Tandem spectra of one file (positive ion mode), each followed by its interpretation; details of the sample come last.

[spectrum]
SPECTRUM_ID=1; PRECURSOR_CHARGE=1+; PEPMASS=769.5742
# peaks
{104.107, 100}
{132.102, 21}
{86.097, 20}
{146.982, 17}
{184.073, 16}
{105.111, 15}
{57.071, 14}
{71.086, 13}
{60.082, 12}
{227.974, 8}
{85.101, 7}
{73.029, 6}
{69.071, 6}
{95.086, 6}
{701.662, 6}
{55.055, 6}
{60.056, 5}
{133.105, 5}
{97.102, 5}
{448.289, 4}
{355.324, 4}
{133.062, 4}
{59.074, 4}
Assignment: Low-mass fragments fit 104.107 C5H14NO+, 95.086 C7H11+, 86.097 C5H12N+, 85.101 C6H13+, 73.029 C3H5O2+, 71.086 C5H11+, 69.071 C5H9+. Formula: undetermined. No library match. Elutes at 1241 s.

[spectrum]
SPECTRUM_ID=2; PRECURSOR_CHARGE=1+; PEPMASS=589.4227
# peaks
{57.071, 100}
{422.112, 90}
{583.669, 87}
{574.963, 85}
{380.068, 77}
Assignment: Best ion formula, uncertain: C32H62O7P+. This scan alone may not settle the call. Elutes at 1239 s.

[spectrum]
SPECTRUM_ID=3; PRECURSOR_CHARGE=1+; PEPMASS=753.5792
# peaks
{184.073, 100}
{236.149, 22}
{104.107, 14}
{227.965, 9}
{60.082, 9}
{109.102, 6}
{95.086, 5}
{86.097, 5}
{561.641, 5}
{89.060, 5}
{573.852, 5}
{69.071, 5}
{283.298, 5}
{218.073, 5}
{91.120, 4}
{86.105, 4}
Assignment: Low-mass fragments fit 109.102 C8H13+, 104.107 C5H14NO+, 95.086 C7H11+. Formula: undetermined. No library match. Elutes at 1285 s.

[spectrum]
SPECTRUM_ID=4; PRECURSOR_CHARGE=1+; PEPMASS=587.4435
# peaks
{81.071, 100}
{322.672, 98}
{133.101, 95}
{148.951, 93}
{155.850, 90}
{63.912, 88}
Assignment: Best ion formula, uncertain: C33H64O6P+. This scan alone may not settle the call. Elutes at 1292 s.

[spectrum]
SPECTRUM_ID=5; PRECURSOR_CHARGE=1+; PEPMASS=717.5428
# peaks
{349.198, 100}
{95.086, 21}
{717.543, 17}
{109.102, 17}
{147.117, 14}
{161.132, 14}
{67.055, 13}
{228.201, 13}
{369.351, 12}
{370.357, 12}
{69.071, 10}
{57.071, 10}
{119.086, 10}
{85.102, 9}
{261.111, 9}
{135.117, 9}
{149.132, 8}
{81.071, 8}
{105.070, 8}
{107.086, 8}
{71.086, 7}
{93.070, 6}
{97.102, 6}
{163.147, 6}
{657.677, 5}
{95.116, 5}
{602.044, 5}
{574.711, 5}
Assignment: Low-mass fragments fit 135.117 C10H15+, 119.086 C9H11+, 109.102 C8H13+, 107.086 C8H11+, 105.070 C8H9+, 97.102 C7H13+, 95.086 C7H11+, 93.070 C7H9+, 85.102 C6H13+, 81.071 C6H9+, 71.086 C5H11+. Formula: undetermined. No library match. Elutes at 1275 s.

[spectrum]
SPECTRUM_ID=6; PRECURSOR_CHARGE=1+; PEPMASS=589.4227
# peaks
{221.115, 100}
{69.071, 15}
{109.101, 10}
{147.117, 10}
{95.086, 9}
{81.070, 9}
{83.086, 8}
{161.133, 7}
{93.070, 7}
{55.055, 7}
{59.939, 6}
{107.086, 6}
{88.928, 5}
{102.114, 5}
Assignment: Best ion formula, uncertain: C32H62O7P+. This scan alone may not settle the call. Some main peaks are unassigned, so the spectrum may be mixed. Elutes at 1287 s.

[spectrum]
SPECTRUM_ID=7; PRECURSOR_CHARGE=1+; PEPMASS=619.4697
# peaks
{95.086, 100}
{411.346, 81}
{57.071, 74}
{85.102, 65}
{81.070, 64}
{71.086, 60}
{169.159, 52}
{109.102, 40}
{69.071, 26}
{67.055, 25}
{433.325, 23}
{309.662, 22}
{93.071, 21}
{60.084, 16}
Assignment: Low-mass fragments fit 169.159 C11H21O+, 109.102 C8H13+, 95.086 C7H11+, 85.102 C6H13+, 81.070 C6H9+, 71.086 C5H11+, 67.055 C5H7+. Formula: undetermined. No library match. Elutes at 1279 s.

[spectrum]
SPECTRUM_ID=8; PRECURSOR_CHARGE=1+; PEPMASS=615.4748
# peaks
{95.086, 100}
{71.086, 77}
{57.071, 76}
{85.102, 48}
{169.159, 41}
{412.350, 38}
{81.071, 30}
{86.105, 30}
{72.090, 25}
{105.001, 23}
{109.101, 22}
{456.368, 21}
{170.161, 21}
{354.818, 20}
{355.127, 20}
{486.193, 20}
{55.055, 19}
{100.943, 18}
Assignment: Low-mass fragments fit 109.101 C8H13+, 95.086 C7H11+, 85.102 C6H13+, 81.071 C6H9+, 55.055 C4H7+. Formula: undetermined. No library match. Elutes at 1274 s.

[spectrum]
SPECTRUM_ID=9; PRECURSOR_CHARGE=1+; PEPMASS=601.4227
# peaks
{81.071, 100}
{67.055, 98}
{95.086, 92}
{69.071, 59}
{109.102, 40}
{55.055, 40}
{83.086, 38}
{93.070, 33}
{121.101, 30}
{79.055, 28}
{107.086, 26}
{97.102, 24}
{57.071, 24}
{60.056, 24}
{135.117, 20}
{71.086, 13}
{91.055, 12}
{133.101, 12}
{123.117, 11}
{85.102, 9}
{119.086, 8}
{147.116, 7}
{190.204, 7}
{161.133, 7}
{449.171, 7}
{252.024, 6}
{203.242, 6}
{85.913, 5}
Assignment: Low-mass fragments fit 161.133 C12H17+, 123.117 C9H15+, 121.101 C9H13+, 119.086 C9H11+, 109.102 C8H13+, 107.086 C8H11+, 97.102 C7H13+, 95.086 C7H11+, 93.070 C7H9+, 91.055 C7H7+, 85.102 C6H13+, 83.086 C6H11+, 81.071 C6H9+, 79.055 C6H7+, 69.071 C5H9+. Formula: undetermined. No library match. Elutes at 1260 s.

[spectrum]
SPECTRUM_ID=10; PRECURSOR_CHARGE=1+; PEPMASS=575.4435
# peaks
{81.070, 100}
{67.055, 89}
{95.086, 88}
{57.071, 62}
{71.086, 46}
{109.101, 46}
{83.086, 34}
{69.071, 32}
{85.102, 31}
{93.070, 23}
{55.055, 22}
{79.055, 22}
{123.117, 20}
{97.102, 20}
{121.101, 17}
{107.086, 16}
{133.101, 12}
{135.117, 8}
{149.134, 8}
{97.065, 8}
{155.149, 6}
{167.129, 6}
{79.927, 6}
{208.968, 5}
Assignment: Low-mass fragments fit 123.117 C9H15+, 121.101 C9H13+, 109.101 C8H13+, 107.086 C8H11+, 97.102 C7H13+, 97.065 C6H9O+, 95.086 C7H11+, 93.070 C7H9+, 85.102 C6H13+, 83.086 C6H11+, 81.070 C6H9+, 79.055 C6H7+. Formula: undetermined. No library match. Elutes at 1260 s.

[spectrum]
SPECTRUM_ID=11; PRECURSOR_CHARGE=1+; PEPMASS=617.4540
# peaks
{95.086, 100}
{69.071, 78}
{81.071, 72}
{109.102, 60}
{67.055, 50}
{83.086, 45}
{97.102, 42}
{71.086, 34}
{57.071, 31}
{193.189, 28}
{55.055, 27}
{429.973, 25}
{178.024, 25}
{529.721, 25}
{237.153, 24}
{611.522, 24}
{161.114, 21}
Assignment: Tentatively the lipid PA 31:0 (C34H67O8P, [M+H-H2O]+). (p = 0.53). Elutes at 1260 s.
Peaks:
m/z 109.102 C8H13+
m/z 97.102 C7H13+
m/z 95.086 C7H11+
m/z 83.086 C6H11+
m/z 81.071 C6H9+
m/z 71.086 C5H11+
m/z 69.071 C5H9+
m/z 67.055 C5H7+
m/z 57.071 C4H9+
m/z 55.055 C4H7+

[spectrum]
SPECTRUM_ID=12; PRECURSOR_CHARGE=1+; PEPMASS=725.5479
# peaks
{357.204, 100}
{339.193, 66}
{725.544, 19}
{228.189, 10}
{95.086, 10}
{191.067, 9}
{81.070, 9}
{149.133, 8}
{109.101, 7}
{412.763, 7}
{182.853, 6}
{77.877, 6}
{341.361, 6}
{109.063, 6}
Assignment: Low-mass fragments fit 109.101 C8H13+, 95.086 C7H11+, 81.070 C6H9+. Formula: undetermined. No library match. Elutes at 1289 s.

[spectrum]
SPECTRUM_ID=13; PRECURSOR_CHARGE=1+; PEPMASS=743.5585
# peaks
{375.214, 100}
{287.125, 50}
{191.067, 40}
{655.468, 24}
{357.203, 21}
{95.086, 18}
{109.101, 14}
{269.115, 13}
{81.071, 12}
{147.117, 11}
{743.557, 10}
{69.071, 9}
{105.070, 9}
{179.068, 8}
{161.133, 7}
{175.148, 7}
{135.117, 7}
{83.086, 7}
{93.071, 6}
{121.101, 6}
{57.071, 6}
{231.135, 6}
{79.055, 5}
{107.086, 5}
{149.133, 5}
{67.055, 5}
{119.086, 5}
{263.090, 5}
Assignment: Best ion formula, uncertain: C47H76NaO5+. Elutes at 1271 s.

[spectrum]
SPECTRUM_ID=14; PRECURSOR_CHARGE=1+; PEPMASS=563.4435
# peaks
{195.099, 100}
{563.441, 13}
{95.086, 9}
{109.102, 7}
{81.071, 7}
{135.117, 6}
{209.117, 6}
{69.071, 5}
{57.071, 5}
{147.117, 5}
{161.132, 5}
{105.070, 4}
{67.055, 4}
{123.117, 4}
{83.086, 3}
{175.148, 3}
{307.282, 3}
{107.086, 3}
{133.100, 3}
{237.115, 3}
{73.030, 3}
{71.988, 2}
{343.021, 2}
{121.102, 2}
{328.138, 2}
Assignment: Best ion formula, uncertain: C36H60NaO3+. Likely class: Steroids and steroid derivatives. (p = 0.61). Elutes at 1255 s.
Peaks:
m/z 563.441 C36H60NaO3+ precursor
m/z 209.117 C12H17O3+
m/z 195.099 C9H16NaO3+
m/z 161.132 C12H17+
m/z 147.117 C11H15+
m/z 135.117 C10H15+
m/z 109.102 C8H13+
m/z 105.070 C8H9+
m/z 95.086 C7H11+
m/z 81.071 C6H9+
m/z 69.071 C5H9+
m/z 57.071 C4H9+
Ranked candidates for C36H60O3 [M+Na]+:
CC(C)CCCC(C)C1CCC2C3CC=C4CC(OC(=O)CCCCCCCC=O)CCC4(C)C3CCC12C: 0.34
CC(=O)CCCCCCC(=O)OC1CCC2(C)C(=CCC3C2CCC2(C)C(C(C)CCCC(C)C)CCC32)C1: 0.07
not listed: 0.59

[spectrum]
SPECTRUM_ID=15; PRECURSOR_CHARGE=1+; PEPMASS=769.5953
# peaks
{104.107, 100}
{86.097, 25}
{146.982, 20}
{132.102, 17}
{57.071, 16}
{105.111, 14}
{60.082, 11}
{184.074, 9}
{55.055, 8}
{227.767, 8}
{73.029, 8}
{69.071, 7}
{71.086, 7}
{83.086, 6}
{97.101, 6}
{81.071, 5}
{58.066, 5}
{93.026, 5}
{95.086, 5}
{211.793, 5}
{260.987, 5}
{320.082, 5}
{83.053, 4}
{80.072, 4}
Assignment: Low-mass fragments fit 132.102 C6H14NO2+, 104.107 C5H14NO+, 97.101 C7H13+, 95.086 C7H11+, 86.097 C5H12N+, 83.086 C6H11+, 81.071 C6H9+, 73.029 C3H5O2+, 71.086 C5H11+. Formula: undetermined. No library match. Elutes at 1242 s.

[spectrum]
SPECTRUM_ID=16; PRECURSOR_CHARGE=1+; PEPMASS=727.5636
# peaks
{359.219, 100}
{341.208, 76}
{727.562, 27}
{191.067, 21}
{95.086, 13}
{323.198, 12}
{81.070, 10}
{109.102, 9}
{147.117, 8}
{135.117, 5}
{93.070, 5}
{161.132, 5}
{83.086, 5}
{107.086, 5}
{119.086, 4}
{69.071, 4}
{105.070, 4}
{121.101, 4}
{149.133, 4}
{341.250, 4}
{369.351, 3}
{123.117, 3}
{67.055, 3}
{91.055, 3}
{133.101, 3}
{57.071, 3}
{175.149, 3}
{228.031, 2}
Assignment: Best ion formula, uncertain: C47H76NaO4+. Elutes at 1284 s.

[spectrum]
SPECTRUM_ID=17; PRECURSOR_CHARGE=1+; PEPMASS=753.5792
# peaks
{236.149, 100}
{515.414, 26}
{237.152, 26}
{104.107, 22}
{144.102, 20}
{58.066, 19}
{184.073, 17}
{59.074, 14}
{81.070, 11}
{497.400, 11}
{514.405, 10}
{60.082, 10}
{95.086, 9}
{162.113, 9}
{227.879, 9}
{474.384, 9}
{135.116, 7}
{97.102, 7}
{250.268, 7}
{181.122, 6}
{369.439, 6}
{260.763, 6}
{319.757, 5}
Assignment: Low-mass fragments fit 104.107 C5H14NO+, 97.102 C7H13+, 95.086 C7H11+, 81.070 C6H9+. Formula: undetermined. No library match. Elutes at 1250 s.

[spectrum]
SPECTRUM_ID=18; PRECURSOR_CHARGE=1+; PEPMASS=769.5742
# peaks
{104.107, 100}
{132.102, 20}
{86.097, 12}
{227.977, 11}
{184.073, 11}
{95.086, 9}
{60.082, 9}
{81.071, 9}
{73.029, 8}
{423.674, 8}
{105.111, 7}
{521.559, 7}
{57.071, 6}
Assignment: Low-mass fragments fit 132.102 C6H14NO2+, 104.107 C5H14NO+, 95.086 C7H11+, 86.097 C5H12N+. Formula: undetermined. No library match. Elutes at 1272 s.

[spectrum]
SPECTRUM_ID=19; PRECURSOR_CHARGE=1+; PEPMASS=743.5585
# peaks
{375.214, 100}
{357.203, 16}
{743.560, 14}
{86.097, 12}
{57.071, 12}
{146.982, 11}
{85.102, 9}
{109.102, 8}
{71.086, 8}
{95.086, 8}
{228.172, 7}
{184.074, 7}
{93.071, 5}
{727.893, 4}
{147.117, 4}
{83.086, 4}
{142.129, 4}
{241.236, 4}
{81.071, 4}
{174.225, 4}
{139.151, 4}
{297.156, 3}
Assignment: Low-mass fragments fit 109.102 C8H13+, 95.086 C7H11+, 86.097 C5H12N+, 85.102 C6H13+. Formula: undetermined. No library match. Elutes at 1241 s.

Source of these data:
Source: Homo sapiens
Instrument: Q Exactive Plus
This injection: extract: MTBE/methanol; material: blood plasma
Project: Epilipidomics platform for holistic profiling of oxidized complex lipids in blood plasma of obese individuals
